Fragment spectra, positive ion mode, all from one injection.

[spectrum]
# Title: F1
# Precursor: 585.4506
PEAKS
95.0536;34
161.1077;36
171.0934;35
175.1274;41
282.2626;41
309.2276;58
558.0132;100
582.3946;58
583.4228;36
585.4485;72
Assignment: By mass alone: 161.1077 C10H13N2+. No formula scored well. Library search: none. tR 536 s.

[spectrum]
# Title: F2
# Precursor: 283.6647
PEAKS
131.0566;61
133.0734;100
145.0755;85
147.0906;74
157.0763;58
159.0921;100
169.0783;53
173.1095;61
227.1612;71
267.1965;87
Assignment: No formula scored well. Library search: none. tR 383 s.

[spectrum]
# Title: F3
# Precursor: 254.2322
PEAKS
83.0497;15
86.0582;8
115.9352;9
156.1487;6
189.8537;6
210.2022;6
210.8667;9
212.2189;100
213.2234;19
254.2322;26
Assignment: No formula scored well. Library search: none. tR 735 s.

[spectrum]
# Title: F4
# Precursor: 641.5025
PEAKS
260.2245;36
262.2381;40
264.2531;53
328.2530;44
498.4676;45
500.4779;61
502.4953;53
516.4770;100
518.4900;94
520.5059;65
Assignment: No formula scored well. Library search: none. tR 515 s.

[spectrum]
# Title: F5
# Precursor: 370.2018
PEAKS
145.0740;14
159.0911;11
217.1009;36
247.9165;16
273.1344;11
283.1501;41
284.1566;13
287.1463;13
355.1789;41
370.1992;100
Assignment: Ion formula probably C22H28NO4+. tR 255 s.

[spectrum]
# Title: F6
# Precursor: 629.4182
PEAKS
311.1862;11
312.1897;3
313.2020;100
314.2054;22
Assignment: No formula scored well. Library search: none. tR 295 s.

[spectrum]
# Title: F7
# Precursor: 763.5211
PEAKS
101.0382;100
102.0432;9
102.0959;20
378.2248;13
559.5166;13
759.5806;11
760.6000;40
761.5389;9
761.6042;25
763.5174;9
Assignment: By mass alone: 101.0382 C8H5+. No formula scored well. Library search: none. tR 664 s.

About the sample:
Organism: Sarcophyton glaucum
Acquired on: maXis
Study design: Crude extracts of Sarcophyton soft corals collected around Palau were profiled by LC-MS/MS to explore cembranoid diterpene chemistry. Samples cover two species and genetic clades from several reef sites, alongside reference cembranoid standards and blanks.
Sample: setting: Siaies Tunnel; extract: dichloromethane-methanol (1:1); latitude and longitude as deposited: 7.31 N, 134.23 E; strain: S. glaucum clade D; method: C18 reverse phase, ESI positive, maXis; material: soft coral crude extract
Project: Sarcophyton coral samples from Palau
